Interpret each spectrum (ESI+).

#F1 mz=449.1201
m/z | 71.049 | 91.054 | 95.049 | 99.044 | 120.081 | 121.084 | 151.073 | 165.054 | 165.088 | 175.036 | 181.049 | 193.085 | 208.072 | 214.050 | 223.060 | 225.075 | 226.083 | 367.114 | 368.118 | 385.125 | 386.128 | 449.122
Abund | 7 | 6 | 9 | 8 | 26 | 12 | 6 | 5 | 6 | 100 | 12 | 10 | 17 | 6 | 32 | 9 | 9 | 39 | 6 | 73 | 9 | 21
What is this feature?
Fragments with one fitting formula: 120.081 C8H10N+, 99.044 C5H7O2+, 95.049 C6H7O+, 91.054 C7H7+, 71.049 C4H7O+. Often a marker: 120.081 (phenylalanine immonium); isomers are possible. Retention time: 234 s.

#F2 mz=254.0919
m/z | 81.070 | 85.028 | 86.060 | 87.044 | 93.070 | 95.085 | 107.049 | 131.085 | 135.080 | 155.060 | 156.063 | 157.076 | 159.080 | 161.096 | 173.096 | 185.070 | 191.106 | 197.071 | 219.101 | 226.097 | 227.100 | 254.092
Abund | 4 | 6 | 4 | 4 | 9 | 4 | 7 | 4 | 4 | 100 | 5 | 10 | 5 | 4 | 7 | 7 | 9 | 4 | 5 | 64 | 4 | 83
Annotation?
Losses from the precursor: CO to 226.097. Fragments with one fitting formula: 157.076 C10H9N2+, 107.049 C7H7O+, 93.070 C7H9+, 85.028 C4H5O2+. Candidate ion formulas, none certain: C14H12N3O2+ (score 0.48, explains 76%). Retention time: 234 s.

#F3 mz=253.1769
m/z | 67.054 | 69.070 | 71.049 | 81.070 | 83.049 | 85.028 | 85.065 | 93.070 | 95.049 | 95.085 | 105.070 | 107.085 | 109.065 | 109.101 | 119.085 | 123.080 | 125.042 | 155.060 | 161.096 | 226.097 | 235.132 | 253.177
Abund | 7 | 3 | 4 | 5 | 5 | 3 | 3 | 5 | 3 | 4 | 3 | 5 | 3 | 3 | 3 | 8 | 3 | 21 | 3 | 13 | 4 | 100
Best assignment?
Likely formula C13H26O3 ([M+Na]+, ion C13H26NaO3+). Another ion of the same compound would help confirm this. Retention time: 236 s.
Peak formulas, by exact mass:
253.177 C13H26NaO3+ (precursor)
123.080 C8H11O+
119.085 C9H11+
109.101 C8H13+
109.065 C7H9O+
107.085 C8H11+
105.070 C8H9+
95.085 C7H11+
95.049 C6H7O+
93.070 C7H9+
85.065 C5H9O+
85.028 C4H5O2+
83.049 C5H7O+
81.070 C6H9+
71.049 C4H7O+
69.070 C5H9+
67.054 C5H7+

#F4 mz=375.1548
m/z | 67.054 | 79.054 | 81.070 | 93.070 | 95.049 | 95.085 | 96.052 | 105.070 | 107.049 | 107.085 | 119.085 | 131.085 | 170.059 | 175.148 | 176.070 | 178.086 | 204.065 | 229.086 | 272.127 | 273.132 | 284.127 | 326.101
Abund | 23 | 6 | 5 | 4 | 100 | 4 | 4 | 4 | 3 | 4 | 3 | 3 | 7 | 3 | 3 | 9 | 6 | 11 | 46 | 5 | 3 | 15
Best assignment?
Fragments with one fitting formula: 95.049 C6H7O+, 81.070 C6H9+, 79.054 C6H7+, 67.054 C5H7+. Candidate ion formulas, none certain: C19H23N2O6+ (score 0.17, explains 97%). Retention time: 238 s.

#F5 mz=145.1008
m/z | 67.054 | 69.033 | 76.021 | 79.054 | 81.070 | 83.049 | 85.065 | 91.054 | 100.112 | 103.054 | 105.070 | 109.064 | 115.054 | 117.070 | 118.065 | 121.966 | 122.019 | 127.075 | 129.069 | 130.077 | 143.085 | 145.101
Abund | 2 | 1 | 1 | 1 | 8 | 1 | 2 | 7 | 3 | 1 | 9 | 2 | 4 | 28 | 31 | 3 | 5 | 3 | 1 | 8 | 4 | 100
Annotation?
The ion is C11H13+. Retention time: 238 s.
Peak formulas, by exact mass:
145.101 C11H13+ (precursor)
130.077 C10H10+•
117.070 C9H9+
115.054 C9H7+
105.070 C8H9+
91.054 C7H7+
81.070 C6H9+
67.054 C5H7+

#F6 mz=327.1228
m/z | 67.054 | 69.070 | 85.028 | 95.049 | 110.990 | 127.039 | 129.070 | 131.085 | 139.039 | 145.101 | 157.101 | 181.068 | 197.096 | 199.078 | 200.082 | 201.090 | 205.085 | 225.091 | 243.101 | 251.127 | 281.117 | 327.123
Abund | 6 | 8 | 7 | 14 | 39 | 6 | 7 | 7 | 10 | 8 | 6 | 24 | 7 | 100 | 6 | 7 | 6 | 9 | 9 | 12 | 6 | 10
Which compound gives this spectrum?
Fragments with one fitting formula: 157.101 C12H13+, 145.101 C11H13+, 139.039 C7H7O3+, 131.085 C10H11+, 129.070 C10H9+, 127.039 C6H7O3+, 95.049 C6H7O+, 85.028 C4H5O2+, 69.070 C5H9+, 67.054 C5H7+. Retention time: 238 s.

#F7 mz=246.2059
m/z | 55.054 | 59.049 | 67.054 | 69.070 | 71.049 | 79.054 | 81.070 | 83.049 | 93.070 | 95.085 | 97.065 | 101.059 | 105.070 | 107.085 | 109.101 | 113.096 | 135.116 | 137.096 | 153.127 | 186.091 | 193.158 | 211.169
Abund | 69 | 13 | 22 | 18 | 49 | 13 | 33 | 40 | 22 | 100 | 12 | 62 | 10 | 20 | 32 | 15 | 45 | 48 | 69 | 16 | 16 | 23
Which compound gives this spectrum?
Likely formula C13H24O3 ([M+NH4]+, ion C13H28NO3+). Retention time: 238 s.
Peak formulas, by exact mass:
211.169 C13H23O2+
193.158 C13H21O+
153.127 C10H17O+
135.116 C10H15+
113.096 C7H13O+
109.101 C8H13+
107.085 C8H11+
105.070 C8H9+
101.059 C5H9O2+
97.065 C6H9O+
95.085 C7H11+
93.070 C7H9+
83.049 C5H7O+
81.070 C6H9+
79.054 C6H7+
71.049 C4H7O+
69.070 C5H9+
67.054 C5H7+
59.049 C3H7O+
55.054 C4H7+

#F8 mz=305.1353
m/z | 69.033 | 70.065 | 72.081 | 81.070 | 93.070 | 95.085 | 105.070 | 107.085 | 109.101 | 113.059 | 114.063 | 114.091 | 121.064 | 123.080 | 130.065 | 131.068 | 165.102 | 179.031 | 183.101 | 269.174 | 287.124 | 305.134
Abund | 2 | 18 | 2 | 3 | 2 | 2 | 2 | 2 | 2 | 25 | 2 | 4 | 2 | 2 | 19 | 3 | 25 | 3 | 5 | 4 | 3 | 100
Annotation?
Losses from the precursor: H2O to 287.124. Candidate ion formulas, none certain: C13H17N6O3+ (score 0.58, explains 92%). Top candidate: [M+H]+ of C13H16N6O3. Assuming C13H17N6O3+: main product ions: 287.124 C13H15N6O2+, 165.102 C9H13N2O+, 130.065 C9H8N+, 123.080 C8H11O+, 121.064 C8H9O+, 114.091 C6H12NO+, 113.059 C6H9O2+, 109.101 C8H13+, 107.085 C8H11+, 105.070 C8H9+, 95.085 C7H11+, 93.070 C7H9+, 81.070 C6H9+, 72.081 C4H10N+, 70.065 C4H8N+, 69.033 C4H5O+. Retention time: 238 s.

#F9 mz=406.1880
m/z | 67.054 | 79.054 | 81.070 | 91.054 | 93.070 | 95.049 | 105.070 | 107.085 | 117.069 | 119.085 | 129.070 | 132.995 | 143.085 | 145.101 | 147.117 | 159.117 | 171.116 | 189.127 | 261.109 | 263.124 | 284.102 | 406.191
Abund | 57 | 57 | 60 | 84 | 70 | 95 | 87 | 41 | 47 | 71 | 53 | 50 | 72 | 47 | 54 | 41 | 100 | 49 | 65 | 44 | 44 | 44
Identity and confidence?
Fragments with one fitting formula: 171.116 C13H15+, 159.117 C12H15+, 147.117 C11H15+, 145.101 C11H13+, 143.085 C11H11+, 129.070 C10H9+, 119.085 C9H11+, 117.069 C9H9+, 107.085 C8H11+, 105.070 C8H9+, 95.049 C6H7O+, 93.070 C7H9+, 91.054 C7H7+, 81.070 C6H9+, 79.054 C6H7+, 67.054 C5H7+. Often a marker: 91.054 (benzyl or tropylium); isomers are possible. Candidate ion formulas, none certain: C18H32NO7S+ (score 0.33, explains 86%). Retention time: 238 s.

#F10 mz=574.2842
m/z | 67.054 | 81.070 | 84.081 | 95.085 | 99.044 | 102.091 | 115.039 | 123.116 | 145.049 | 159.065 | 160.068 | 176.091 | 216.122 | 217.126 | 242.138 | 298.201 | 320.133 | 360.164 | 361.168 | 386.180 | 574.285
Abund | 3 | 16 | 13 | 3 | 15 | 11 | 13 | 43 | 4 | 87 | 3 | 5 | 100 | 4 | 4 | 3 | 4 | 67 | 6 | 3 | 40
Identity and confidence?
Tentative composition C27H44NO12+. Retention time: 239 s.
Peak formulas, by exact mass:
574.285 C27H44NO12+ (precursor)
360.164 C16H26NO8+
242.138 C12H20NO4+
216.122 C10H18NO4+
176.091 C7H14NO4+
159.065 C7H11O4+
145.049 C6H9O4+
123.116 C9H15+
115.039 C5H7O3+
102.091 C5H12NO+
99.044 C5H7O2+
84.081 C5H10N+
81.070 C6H9+

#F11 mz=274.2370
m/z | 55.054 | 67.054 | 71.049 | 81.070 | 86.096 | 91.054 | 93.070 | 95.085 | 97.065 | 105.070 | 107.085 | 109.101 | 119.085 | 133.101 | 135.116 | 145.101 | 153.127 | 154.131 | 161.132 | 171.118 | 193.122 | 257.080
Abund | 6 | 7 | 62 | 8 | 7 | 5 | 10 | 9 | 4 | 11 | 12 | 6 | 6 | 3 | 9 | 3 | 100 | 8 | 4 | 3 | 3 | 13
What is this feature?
Fragments with one fitting formula: 86.096 C5H12N+, 71.049 C4H7O+, 67.054 C5H7+, 55.054 C4H7+. Candidate ion formulas, none certain: C15H32NO3+ (score 0.35, explains 72%). Retention time: 241 s.

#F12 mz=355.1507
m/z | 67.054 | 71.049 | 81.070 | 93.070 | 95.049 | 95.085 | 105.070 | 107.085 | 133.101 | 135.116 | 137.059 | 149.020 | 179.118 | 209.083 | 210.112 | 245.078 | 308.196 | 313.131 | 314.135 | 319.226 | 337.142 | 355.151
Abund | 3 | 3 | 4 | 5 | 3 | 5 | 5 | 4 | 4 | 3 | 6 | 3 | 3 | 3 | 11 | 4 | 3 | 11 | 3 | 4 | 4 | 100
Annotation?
Likely formula C19H24O5 ([M+Na]+, ion C19H24NaO5+). Retention time: 241 s.
Peak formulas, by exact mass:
355.151 C19H24NaO5+ (precursor)
245.078 C12H14NaO4+
149.020 C6H6NaO3+
137.059 C8H9O2+
135.116 C10H15+
133.101 C10H13+
107.085 C8H11+
105.070 C8H9+
95.085 C7H11+
95.049 C6H7O+
93.070 C7H9+
81.070 C6H9+
71.049 C4H7O+
67.054 C5H7+

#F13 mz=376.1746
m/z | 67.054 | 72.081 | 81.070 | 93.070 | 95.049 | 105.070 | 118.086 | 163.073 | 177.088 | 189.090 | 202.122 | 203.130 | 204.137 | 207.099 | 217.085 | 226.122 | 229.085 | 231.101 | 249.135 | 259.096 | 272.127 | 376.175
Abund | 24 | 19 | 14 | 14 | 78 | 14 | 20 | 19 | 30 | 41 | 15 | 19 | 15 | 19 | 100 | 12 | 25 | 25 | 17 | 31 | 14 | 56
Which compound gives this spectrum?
Likely formula C20H25NO6 ([M+H]+, ion C20H26NO6+). Retention time: 242 s.
Peak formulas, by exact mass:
376.175 C20H26NO6+ (precursor)
272.127 C16H18NO3+
259.096 C15H15O4+
249.135 C14H19NO3+•
231.101 C14H15O3+
229.085 C14H13O3+
226.122 C15H16NO+
217.085 C13H13O3+
204.137 C13H18NO+
203.130 C13H17NO+•
202.122 C13H16NO+
189.090 C12H13O2+
118.086 C5H12NO2+
105.070 C8H9+
95.049 C6H7O+
93.070 C7H9+
81.070 C6H9+
72.081 C4H10N+
67.054 C5H7+

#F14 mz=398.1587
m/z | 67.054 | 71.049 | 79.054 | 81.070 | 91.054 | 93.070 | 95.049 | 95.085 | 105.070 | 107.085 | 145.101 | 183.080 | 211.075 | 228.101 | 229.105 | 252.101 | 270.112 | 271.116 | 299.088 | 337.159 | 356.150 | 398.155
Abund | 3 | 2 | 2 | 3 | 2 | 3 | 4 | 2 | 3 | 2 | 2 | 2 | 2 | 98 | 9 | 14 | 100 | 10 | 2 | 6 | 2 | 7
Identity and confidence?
Tentative composition C22H24NO6+. Retention time: 242 s.
Peak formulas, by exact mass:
398.155 C22H24NO6+ (precursor)
270.112 C16H16NO3+
252.101 C16H14NO2+
228.101 C14H14NO2+
95.049 C6H7O+

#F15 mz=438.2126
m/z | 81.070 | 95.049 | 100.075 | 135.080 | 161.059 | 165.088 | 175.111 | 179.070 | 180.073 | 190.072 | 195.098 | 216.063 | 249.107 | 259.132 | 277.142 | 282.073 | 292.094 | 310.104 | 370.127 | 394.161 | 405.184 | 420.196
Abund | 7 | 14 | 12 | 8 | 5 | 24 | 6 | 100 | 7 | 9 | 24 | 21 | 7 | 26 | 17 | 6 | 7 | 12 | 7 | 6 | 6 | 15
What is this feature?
Tentative composition C23H28N5O4+. Retention time: 242 s.
Peak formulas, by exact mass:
310.104 C16H14N4O3+•
277.142 C16H21O4+
259.132 C16H19O3+
216.063 C10H8N4O2+•
190.072 C8H8N5O+
179.070 C10H11O3+
175.111 C12H15O+
161.059 C10H9O2+
135.080 C9H11O+
100.075 C5H10NO+
95.049 C6H7O+
81.070 C6H9+

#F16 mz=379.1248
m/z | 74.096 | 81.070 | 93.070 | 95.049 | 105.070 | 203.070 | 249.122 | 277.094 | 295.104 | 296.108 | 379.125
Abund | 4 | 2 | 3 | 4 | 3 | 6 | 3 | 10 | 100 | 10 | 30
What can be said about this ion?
Candidate ion formulas, none certain: C19H18F3N2O3+ (score 0.43, explains 100%). Retention time: 243 s.

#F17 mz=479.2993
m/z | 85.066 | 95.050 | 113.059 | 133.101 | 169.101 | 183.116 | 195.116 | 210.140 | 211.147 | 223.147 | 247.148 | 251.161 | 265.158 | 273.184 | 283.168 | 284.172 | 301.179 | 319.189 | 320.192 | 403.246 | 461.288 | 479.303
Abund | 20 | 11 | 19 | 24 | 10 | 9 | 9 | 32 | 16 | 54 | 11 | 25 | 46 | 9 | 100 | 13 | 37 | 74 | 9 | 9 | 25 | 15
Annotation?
Likely formula C27H42O7 ([M+H]+, ion C27H43O7+). Likely class: Steroids and steroid derivatives. Retention time: 244 s.
Peak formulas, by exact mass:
479.303 C27H43O7+ (precursor)
461.288 C27H41O6+
403.246 C24H35O5+
319.189 C19H27O4+
301.179 C19H25O3+
273.184 C18H25O2+
247.148 C19H19+
223.147 C17H19+
211.147 C16H19+
210.140 C16H18+•
195.116 C15H15+
183.116 C14H15+
169.101 C13H13+
133.101 C10H13+
113.059 C6H9O2+

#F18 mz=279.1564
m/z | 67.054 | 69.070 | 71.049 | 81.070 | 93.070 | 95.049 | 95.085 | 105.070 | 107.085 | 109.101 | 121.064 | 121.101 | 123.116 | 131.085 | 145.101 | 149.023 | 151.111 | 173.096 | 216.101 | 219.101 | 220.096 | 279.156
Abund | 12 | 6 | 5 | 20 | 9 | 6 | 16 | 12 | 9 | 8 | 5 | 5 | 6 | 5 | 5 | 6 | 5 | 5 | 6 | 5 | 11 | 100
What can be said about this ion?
Tentative composition C14H24NaO4+. Retention time: 244 s.
Peak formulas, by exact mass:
279.156 C14H24NaO4+ (precursor)
173.096 C12H13O+
151.111 C10H15O+
145.101 C11H13+
131.085 C10H11+
123.116 C9H15+
121.064 C8H9O+
109.101 C8H13+
107.085 C8H11+
105.070 C8H9+
95.085 C7H11+
95.049 C6H7O+
93.070 C7H9+
81.070 C6H9+
71.049 C4H7O+
69.070 C5H9+
67.054 C5H7+

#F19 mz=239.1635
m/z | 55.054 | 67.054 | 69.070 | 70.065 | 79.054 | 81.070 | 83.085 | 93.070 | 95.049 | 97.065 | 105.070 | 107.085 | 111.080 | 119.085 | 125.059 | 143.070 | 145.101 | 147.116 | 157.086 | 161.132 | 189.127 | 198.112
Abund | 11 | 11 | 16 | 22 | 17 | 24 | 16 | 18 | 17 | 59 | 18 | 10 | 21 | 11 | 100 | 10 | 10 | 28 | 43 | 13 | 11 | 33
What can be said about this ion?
Fragments with one fitting formula: 161.132 C12H17+, 157.086 C8H13O3+, 147.116 C11H15+, 143.070 C7H11O3+, 125.059 C7H9O2+, 119.085 C9H11+, 111.080 C7H11O+, 107.085 C8H11+, 105.070 C8H9+, 97.065 C6H9O+, 95.049 C6H7O+, 93.070 C7H9+, 83.085 C6H11+, 81.070 C6H9+, 79.054 C6H7+, 69.070 C5H9+, 67.054 C5H7+, 55.054 C4H7+. Retention time: 244 s.

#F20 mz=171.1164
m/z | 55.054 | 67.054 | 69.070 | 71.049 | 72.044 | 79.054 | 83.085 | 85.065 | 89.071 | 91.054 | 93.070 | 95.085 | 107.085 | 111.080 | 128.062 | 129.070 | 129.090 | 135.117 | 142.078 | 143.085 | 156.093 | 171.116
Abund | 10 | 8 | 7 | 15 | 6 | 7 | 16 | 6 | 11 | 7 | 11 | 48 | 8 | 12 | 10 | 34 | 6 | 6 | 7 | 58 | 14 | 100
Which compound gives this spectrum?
Tentative composition C13H15+. Retention time: 245 s.
Peak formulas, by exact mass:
171.116 C13H15+ (precursor)
156.093 C12H12+•
143.085 C11H11+
142.078 C11H10+•
129.070 C10H9+
128.062 C10H8+•
107.085 C8H11+
95.085 C7H11+
93.070 C7H9+
91.054 C7H7+
83.085 C6H11+
79.054 C6H7+
69.070 C5H9+
67.054 C5H7+
55.054 C4H7+

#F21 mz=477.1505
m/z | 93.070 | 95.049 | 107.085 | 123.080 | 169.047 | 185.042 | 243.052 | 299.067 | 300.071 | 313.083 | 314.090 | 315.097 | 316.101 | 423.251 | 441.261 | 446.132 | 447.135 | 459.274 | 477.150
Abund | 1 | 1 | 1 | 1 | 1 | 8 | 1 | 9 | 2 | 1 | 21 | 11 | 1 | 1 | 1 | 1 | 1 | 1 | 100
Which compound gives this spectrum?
Likely formula C25H26O8 ([M+Na]+, ion C25H26NaO8+). Likely class: Benzene and substituted derivatives. Retention time: 245 s.
Structure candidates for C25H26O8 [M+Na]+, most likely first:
0.24 Methyl-terfestatin A, COc1c(OC2OC(CO)C(O)C(O)C2O)c(-c2ccccc2)cc(O)c1-c1ccccc1
0.04 COc1cc(-c2ccccc2)c(OC2OC(CO)C(O)C(O)C2O)c(O)c1-c1ccccc1
0.72 other
Peak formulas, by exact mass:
477.150 C25H26NaO8+ (precursor)
315.097 C19H16NaO3+
314.090 C19H15NaO3+•
299.067 C18H12NaO3+
185.042 C6H10NaO5+
169.047 C6H10NaO4+

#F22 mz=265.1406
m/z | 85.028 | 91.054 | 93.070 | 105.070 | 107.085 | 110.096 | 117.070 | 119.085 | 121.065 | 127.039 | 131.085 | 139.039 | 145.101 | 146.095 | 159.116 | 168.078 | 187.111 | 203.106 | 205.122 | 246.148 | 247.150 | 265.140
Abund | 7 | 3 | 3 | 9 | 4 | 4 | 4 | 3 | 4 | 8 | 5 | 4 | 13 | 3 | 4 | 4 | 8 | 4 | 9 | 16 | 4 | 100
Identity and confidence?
The ion is C13H22NaO4+. Another ion of the same compound would help confirm this. Retention time: 247 s.
Peak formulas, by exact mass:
265.140 C13H22NaO4+ (precursor)
205.122 C13H17O2+
187.111 C13H15O+
168.078 C9H12O3+•
159.116 C12H15+
145.101 C11H13+
139.039 C7H7O3+
131.085 C10H11+
127.039 C6H7O3+
121.065 C8H9O+
119.085 C9H11+
117.070 C9H9+
107.085 C8H11+
105.070 C8H9+
93.070 C7H9+
91.054 C7H7+
85.028 C4H5O2+

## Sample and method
Organism or sample type: Alternaria
Instrument: Q Exactive
Preparation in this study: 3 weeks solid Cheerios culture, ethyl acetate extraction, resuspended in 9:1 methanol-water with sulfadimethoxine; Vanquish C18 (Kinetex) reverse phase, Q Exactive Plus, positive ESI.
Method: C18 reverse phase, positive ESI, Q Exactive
Time: 3 weeks
Extract: ethyl acetate
Material: fungal culture extract
Study: Chemical and Genetic Fungal Diversity
Tags: LCMS, ALTERNARIA
Accession: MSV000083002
